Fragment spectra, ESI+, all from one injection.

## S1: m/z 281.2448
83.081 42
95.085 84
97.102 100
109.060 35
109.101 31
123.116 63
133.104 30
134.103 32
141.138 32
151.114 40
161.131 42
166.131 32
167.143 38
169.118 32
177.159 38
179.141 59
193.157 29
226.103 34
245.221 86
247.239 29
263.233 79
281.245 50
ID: Best ion formula, uncertain: C18H33O2+. Some main peaks are unassigned, so the spectrum may be mixed. Retention 380 s.

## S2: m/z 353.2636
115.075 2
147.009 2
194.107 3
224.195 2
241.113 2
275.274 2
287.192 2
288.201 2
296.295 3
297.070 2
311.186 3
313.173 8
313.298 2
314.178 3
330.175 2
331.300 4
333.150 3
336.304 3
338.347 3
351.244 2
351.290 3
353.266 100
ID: Best ion formula, uncertain: C19H38NaO4+. This ion alone may not settle the call. Retention 442 s.

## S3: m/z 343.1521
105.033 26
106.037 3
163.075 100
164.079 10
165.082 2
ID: [M+H]+ of C20H22O5; best candidate, uncertain: Di(propylene glycol) dibenzoate, CC(COCC(C)OC(=O)c1ccccc1)OC(=O)c1ccccc1. Likely class: Benzene and substituted derivatives. Retention 371 s.
Assigned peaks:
105.033 = C7H5O+
163.075 = C10H11O2+
Possible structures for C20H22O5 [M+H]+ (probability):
Di(propylene glycol) dibenzoate, CC(COCC(C)OC(=O)c1ccccc1)OC(=O)c1ccccc1 (61%)
2-(2-benzoyloxypropoxy)propyl benzoate, CC(COC(=O)c1ccccc1)OCC(C)OC(=O)c1ccccc1 (11%)
3-(3-benzoyloxypropoxy)propyl benzoate, O=C(OCCCOCCCOC(=O)c1ccccc1)c1ccccc1 (10%)
2-(1-benzoyloxypropan-2-yloxy)propyl benzoate, CC(COC(=O)c1ccccc1)OC(C)COC(=O)c1ccccc1 (9%)
not listed (9%)

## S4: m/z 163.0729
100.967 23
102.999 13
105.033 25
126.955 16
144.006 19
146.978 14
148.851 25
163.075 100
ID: Best ion formula, uncertain: C10H11O2+. This scan alone may not settle the call. Retention 362 s.

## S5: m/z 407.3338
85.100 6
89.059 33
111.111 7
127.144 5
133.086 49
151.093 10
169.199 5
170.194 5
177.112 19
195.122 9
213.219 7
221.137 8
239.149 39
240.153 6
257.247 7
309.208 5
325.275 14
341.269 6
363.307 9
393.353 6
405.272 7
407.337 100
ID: [M+H]+ of C22H46O6; a weak lead is Laureth-5, CCCCCCCCCCCCOCCOCCOCCOCCOCCO or something close to it. Likely class: Organooxygen compounds. Retention 404 s.
Assigned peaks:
85.100 = C6H13+
195.122 = C8H19O5+
213.219 = C14H29O+
239.149 = C10H23O6+
257.247 = C16H33O2+
325.275 = C20H37O3+ loss of C2H10O3
341.269 = C20H37O4+ loss of C2H10O2
363.307 = C20H43O5+ loss of C2H4O
407.337 = precursor
Possible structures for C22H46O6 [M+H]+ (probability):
Laureth-5, CCCCCCCCCCCCOCCOCCOCCOCCOCCO (62%)
CCCCCCCCCC(C)COCCOCCOCCOCCOCCO (4%)
CCCCCCCC(C)CCCOCCOCCOCCOCCOCCO (3%)
CCCCCCCCC(C)CCOCCOCCOCCOCCOCCO (3%)
CCCCCCC(C)CCCCOCCOCCOCCOCCOCCO (3%)
not listed (25%)

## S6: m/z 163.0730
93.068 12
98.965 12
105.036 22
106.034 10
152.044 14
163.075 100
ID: Best ion formula, uncertain: C10H11O2+. This scan alone may not settle the call. Retention 363 s.

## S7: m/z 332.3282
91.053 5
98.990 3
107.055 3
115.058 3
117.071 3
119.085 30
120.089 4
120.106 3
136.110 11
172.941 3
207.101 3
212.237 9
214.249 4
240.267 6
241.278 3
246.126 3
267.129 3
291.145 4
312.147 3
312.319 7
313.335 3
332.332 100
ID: [M]+ of C23H42N; a weak lead is dodecyl-[(4-ethylphenyl)methyl]-dimethylazanium, CCCCCCCCCCCC[N+](C)(C)Cc1ccc(CC)cc1 or something close to it. Likely class: Benzene and substituted derivatives. This scan alone may not settle the call. Retention 372 s.
Assigned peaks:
91.053 = C7H7+
117.071 = C9H9+
119.085 = C9H11+
136.110 = C9H14N+
212.237 = C14H30N+
240.267 = C16H34N+ loss of C7H8
332.332 = precursor
Possible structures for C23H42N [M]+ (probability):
dodecyl-[(4-ethylphenyl)methyl]-dimethylazanium, CCCCCCCCCCCC[N+](C)(C)Cc1ccc(CC)cc1 (66%)
not listed (34%)

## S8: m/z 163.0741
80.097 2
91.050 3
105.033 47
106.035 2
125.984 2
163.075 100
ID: Best ion formula, uncertain: C10H11O2+. This scan alone may not settle the call. Retention 371 s.
Assigned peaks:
105.033 = C7H5O+ loss of C3H6O
163.075 = precursor
Possible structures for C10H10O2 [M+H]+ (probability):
Benzoylacetone, CC(=O)CC(=O)c1ccccc1 (40%)
Allyl benzoate, C=CCOC(=O)c1ccccc1 (11%)
not listed (49%)

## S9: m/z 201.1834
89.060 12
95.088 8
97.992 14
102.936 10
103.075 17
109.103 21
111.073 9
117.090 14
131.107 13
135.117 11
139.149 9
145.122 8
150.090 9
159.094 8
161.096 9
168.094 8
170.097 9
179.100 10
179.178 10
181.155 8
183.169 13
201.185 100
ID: Ion formula C12H25O2+; adduct and structure open. This scan alone may not settle the call. Retention 386 s.

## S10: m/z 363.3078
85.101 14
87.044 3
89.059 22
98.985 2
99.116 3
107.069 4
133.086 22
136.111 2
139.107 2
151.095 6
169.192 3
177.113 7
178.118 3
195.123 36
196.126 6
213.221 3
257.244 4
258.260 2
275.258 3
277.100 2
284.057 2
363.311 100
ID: [M+H]+ of C20H42O5; a weak lead is 3,6,9,12-Tetraoxatetracosan-1-ol, CCCCCCCCCCCCOCCOCCOCCOCCO or something close to it. Likely class: Organooxygen compounds. Retention 404 s.
Assigned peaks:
85.101 = C6H13+
87.044 = C4H7O2+
99.116 = C7H15+
107.069 = C4H11O3+
151.095 = C6H15O4+
195.123 = C8H19O5+
213.221 = C14H29O+
275.258 = C16H35O3+ loss of C4H8O2
363.311 = precursor
Possible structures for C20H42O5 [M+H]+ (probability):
3,6,9,12-Tetraoxatetracosan-1-ol, CCCCCCCCCCCCOCCOCCOCCOCCO (40%)
not listed (60%)

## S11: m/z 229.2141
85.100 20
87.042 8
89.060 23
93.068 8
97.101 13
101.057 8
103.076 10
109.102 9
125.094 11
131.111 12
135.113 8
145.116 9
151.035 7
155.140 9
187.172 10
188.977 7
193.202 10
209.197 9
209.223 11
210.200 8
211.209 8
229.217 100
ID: Best ion formula, uncertain: C14H29O2+. Retention 432 s.

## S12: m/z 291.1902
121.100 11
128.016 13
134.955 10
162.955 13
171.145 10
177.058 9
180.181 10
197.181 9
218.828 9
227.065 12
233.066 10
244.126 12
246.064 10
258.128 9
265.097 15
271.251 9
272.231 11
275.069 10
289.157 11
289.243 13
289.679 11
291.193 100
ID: Best ion formula, uncertain: C16H28NaO3+. This ion alone may not settle the call. Retention 366 s.

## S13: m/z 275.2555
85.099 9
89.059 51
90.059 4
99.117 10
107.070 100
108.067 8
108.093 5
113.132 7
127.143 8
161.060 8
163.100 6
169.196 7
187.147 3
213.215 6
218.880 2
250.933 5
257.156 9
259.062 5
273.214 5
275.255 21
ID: [M+H]+ of C16H34O3; probably 2-(2-dodecoxyethoxy)ethanol, CCCCCCCCCCCCOCCOCCO or a near isomer. Likely class: Organooxygen compounds. Retention 407 s.
Assigned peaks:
99.117 = C7H15+
107.070 = C4H11O3+
113.132 = C8H17+
169.196 = C12H25+
275.255 = precursor
Possible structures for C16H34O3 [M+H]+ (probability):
2-(2-dodecoxyethoxy)ethanol, CCCCCCCCCCCCOCCOCCO (76%)
not listed (24%)

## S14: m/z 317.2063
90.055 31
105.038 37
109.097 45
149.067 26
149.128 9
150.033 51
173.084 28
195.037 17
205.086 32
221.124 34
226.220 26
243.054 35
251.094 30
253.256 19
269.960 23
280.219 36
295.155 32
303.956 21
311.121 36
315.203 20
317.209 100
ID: Ion formula C18H30NaO3+; adduct and structure open. This ion alone may not settle the call. Some main peaks are unassigned, so the spectrum may be mixed. Retention 375 s.

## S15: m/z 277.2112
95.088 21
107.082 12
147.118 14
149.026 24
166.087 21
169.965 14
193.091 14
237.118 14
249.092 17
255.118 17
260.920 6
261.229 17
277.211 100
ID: Ion formula C16H30NaO2+; adduct and structure open. This ion alone may not settle the call. Some main peaks are unassigned, so the spectrum may be mixed. Retention 442 s.

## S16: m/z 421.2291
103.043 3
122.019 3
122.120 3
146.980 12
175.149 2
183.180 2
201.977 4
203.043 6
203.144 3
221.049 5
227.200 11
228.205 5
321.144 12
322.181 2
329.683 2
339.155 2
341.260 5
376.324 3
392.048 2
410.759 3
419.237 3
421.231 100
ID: [M+Na]+ of C18H39O7P; best candidate, uncertain: Tri(butoxyethyl)phosphate, CCCCOCCOP(=O)(OCCOCCCC)OCCOCCCC. Retention 372 s.

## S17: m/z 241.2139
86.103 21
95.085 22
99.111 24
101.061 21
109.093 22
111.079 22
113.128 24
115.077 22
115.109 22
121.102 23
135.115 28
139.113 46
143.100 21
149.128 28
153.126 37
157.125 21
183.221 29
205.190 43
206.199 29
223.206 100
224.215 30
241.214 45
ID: Best ion formula, uncertain: C15H29O2+. Retention 421 s.

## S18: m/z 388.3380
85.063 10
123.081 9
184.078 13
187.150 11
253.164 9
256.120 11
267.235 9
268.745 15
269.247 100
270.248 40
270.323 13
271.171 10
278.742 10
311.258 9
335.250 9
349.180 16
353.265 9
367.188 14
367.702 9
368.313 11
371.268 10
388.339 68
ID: Best ion formula, uncertain: C22H46NO4+. This scan alone may not settle the call. Retention 354 s.

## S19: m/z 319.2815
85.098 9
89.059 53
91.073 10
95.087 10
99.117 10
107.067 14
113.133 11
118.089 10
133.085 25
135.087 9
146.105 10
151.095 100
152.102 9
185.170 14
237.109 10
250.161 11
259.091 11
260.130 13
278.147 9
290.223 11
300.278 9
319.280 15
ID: C18H39O4+; most likely C18H38O4 as [M+H]+. No structure assigned. This scan alone may not settle the call. Retention 407 s.
Assigned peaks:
91.073 = C4H11O2+
95.087 = C7H11+
99.117 = C7H15+
113.133 = C8H17+
151.095 = C6H15O4+
319.280 = precursor
Possible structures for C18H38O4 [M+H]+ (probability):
Triethylene Glycol Monododecyl Ether, CCCCCCCCCCCCOCCOCCOCCO (15%)
not listed (85%)

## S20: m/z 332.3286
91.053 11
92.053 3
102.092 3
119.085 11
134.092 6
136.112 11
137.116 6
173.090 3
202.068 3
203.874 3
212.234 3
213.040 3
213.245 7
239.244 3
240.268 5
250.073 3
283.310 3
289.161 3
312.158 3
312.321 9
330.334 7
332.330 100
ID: Best ion formula, uncertain: C23H42N+. This scan alone may not settle the call. Retention 370 s.

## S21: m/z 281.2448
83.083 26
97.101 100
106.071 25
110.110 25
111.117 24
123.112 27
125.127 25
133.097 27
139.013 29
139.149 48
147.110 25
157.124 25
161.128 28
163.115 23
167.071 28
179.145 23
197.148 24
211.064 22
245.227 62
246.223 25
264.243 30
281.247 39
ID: Best ion formula, uncertain: C18H33O2+. Some main peaks are unassigned, so the spectrum may be mixed. Retention 378 s.

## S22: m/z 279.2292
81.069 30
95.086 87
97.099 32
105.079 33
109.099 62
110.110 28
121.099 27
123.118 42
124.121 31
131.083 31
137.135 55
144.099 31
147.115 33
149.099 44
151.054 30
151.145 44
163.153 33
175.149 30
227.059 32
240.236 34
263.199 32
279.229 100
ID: Best ion formula, uncertain: C18H31O2+. Some main peaks are unassigned, so the spectrum may be mixed. Retention 362 s.

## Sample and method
Organism: Homo sapiens
Instrument: maXis
Study design: Molecular traces left on hands and phones were sampled from volunteers, repeated 4 months after a first collection. The study asks how stable personal skin and lifestyle chemistry is on hands and phones over time.
Run details: extract: ethanol-water (1:1); method: maXis Impact, ESI positive; time: 4 months after first collection (Time2); material: hand skin swab
Study: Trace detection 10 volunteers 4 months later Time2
